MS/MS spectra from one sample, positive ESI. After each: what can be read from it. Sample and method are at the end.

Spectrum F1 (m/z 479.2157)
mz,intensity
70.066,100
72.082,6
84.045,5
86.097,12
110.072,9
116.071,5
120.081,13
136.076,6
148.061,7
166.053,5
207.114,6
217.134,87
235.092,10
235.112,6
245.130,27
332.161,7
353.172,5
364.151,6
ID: Low-mass fragments fit 148.061 C5H10NO4+, 136.076 C8H10NO+, 120.081 C8H10N+, 116.071 C5H10NO2+, 110.072 C5H8N3+, 86.097 C5H12N+, 84.045 C4H6NO+, 72.082 C4H10N+, 70.066 C4H8N+. Eluted at 384 s.

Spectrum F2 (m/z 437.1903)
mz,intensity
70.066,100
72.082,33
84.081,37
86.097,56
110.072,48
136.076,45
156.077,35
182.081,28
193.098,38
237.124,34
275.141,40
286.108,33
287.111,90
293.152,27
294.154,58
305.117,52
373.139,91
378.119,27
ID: Mass differences fit C3H9N to 378.119. Low-mass fragments fit 156.077 C6H10N3O2+, 136.076 C8H10NO+, 110.072 C5H8N3+, 86.097 C5H12N+, 84.081 C5H10N+, 70.066 C4H8N+. Eluted at 385 s.

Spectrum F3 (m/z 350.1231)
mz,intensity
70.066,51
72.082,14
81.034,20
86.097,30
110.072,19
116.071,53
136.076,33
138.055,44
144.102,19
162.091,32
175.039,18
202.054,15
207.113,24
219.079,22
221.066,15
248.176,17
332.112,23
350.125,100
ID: Likely formula C17H19NO7 ([M+H]+, ion C17H20NO7+). (p = 0.83). Eluted at 385 s.
Annotated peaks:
- 70.066 C4H8N+
- 72.082 C4H10N+
- 81.034 C5H5O+
- 86.097 C5H12N+
- 116.071 C5H10NO2+
- 136.076 C8H10NO+
- 138.055 C7H8NO2+
- 144.102 C7H14NO2+
- 162.091 C10H12NO+
- 175.039 C10H7O3+
- 221.066 C8H13O7+
- 350.125 C17H20NO7+ (precursor)

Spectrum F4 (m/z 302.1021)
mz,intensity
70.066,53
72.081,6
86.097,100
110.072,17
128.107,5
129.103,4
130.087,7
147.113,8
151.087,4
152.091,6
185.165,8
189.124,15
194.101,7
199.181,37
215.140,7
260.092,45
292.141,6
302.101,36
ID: Best ion formula, uncertain: C16H16NO5+. This scan alone may not settle the call. Eluted at 384 s.

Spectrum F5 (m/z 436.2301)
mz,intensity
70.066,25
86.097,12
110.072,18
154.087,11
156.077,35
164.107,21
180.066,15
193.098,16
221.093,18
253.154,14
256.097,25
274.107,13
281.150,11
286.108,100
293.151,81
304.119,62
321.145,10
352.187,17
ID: Low-mass fragments fit 164.107 C10H14NO+, 156.077 C6H10N3O2+, 154.087 C8H12NO2+, 110.072 C5H8N3+, 86.097 C5H12N+, 70.066 C4H8N+. Eluted at 384 s.

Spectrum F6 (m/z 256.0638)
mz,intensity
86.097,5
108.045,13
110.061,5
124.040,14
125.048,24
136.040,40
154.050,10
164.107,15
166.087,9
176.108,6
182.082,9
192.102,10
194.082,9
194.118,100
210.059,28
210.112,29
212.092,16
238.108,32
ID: Mass differences fit CH2O2 to 210.059. Low-mass fragments fit 164.107 C10H14NO+, 154.050 C7H8NO3+, 124.040 C6H6NO2+, 108.045 C6H6NO+. Eluted at 384 s.

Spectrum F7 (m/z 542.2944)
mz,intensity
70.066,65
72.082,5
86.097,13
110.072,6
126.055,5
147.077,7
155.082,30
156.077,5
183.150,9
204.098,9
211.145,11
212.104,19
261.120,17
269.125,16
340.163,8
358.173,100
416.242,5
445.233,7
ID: Low-mass fragments fit 156.077 C6H10N3O2+, 155.082 C7H11N2O2+, 147.077 C5H11N2O3+, 126.055 C6H8NO2+, 110.072 C5H8N3+, 86.097 C5H12N+, 70.066 C4H8N+. Eluted at 384 s.

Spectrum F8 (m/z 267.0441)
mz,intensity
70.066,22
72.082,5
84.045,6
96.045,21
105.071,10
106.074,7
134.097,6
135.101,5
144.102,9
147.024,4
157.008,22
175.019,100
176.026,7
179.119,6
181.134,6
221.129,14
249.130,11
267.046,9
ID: Low-mass fragments fit 105.071 C8H9+, 96.045 C5H6NO+, 84.045 C4H6NO+, 70.066 C4H8N+. Eluted at 384 s.

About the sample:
Source given for the study: cereal vinegar sediment (food)
Instrument: Q Exactive HF-X
Study design: Untargeted LC-MS/MS profiling of the metabolite composition of cereal vinegar sediment, a precipitate from traditional grain vinegar. Runs are replicate extracts of the same sediment in positive mode; the hepatoprotective mouse study is not part of these runs.
Sample: material: cereal vinegar sediment; extract: 80% methanol; method: positive mode, HSS T3, Q Exactive HF-X
Dataset: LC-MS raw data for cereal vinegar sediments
